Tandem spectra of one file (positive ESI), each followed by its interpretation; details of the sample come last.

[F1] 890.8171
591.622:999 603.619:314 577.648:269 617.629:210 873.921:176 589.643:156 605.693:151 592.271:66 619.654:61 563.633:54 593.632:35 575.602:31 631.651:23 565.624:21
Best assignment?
Composition C56H108NO6+; not identified further. A better scan would help confirm this. Some main peaks are unassigned, so the spectrum may be mixed. RT 1722 s.

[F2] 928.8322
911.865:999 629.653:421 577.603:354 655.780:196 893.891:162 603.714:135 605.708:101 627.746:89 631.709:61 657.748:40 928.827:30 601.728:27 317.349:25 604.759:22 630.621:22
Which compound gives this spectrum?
Best ion formula, uncertain: C59H110NO6+. RT 1718 s.

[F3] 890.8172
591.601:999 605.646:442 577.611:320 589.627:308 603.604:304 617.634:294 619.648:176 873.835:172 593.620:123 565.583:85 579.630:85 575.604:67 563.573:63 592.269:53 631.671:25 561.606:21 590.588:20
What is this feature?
Best ion formula, uncertain: C56H108NO6+. RT 1731 s.

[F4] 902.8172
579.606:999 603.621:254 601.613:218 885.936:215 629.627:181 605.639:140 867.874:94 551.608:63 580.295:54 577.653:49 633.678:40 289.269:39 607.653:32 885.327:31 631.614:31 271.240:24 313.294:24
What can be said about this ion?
Best ion formula, uncertain: C57H108NO6+. RT 1727 s.

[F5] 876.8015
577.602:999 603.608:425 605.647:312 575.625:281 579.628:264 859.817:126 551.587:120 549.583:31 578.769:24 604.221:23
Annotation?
Composition C55H106NO6+; not identified further. A better scan would help confirm this. RT 1718 s.

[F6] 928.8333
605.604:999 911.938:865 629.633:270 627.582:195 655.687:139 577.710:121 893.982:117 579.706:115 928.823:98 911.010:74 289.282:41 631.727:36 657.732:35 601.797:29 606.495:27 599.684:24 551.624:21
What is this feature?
Ion C59H110NO6+, likely [M+NH4]+ of C59H106O6; structure open. RT 1727 s.

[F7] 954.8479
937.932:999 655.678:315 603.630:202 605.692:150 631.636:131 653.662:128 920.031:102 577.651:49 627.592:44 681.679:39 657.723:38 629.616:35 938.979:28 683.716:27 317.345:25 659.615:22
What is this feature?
Best ion formula, uncertain: C61H112NO6+. Some main peaks are unassigned, so the spectrum may be mixed. RT 1722 s.

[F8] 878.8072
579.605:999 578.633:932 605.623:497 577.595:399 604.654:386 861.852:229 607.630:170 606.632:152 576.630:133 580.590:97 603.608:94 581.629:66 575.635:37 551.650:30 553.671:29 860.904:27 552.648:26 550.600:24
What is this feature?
Best ion formula, uncertain: C55H106NO6+. What was isolated is the M+2 isotope of that ion. RT 1712 s.

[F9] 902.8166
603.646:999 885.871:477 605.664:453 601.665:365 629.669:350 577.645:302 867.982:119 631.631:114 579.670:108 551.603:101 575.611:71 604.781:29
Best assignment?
Ion C57H108NO6+, likely [M+NH4]+ of C57H104O6; structure open. RT 1718 s.

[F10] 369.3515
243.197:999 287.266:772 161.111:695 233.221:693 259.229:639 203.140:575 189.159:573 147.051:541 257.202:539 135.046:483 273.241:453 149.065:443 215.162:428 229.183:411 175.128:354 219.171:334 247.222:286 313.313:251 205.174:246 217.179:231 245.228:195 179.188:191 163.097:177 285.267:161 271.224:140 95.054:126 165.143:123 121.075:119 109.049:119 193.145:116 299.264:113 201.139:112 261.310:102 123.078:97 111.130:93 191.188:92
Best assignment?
Best ion formula, uncertain: C27H45+. A better scan would help confirm this. Some main peaks are unassigned, so the spectrum may be mixed. RT 1719 s.

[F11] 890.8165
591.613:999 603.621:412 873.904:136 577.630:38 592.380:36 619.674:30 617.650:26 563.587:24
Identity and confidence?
Composition C56H108NO6+; not identified further. A better scan would help confirm this. RT 1714 s.

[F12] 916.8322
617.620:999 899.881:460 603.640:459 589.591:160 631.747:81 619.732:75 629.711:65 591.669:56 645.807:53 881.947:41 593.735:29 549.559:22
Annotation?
Composition C58H110NO6+; not identified further. A better scan would help confirm this. RT 1720 s.

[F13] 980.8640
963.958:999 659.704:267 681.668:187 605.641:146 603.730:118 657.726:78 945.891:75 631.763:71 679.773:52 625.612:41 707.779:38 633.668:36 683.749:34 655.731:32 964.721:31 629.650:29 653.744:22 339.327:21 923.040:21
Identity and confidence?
Best ion formula, uncertain: C63H114NO6+. Some main peaks are unassigned, so the spectrum may be mixed. RT 1729 s.

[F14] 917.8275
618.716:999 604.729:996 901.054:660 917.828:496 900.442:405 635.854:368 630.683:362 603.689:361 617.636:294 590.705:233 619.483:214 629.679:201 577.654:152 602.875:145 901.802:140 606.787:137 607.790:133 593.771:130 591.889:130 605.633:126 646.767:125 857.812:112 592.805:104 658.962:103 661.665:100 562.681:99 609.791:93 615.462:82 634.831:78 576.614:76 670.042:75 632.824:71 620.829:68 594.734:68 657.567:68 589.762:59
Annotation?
Best ion formula, uncertain: C57H109N2O6+. This ion alone may not settle the call. RT 1714 s.

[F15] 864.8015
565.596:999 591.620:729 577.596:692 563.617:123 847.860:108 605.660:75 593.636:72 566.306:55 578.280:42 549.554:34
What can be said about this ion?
Composition C54H106NO6+; not identified further. A better scan would help confirm this. RT 1716 s.

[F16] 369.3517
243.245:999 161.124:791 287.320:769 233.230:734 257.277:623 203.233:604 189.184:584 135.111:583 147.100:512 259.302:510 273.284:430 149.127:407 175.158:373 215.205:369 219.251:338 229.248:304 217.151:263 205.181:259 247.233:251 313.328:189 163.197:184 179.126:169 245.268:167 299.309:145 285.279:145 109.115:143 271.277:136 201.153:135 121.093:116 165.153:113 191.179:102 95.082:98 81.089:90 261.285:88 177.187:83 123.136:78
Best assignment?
Composition C27H45+; not identified further. A better scan would help confirm this. Some main peaks are unassigned, so the spectrum may be mixed. RT 1727 s.

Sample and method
Source: Homo sapiens
Mass spectrometer: LTQ Orbitrap Velos
Study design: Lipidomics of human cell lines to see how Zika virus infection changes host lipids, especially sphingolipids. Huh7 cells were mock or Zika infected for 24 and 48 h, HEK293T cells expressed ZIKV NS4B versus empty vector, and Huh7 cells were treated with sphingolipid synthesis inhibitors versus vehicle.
Time: 72 h
Method: positive ion mode lipidomics, LC-MS/MS
Dose: 5 uM
Material: cultured cells (lipid extract)
Strain: Huh7 cell line
Dataset: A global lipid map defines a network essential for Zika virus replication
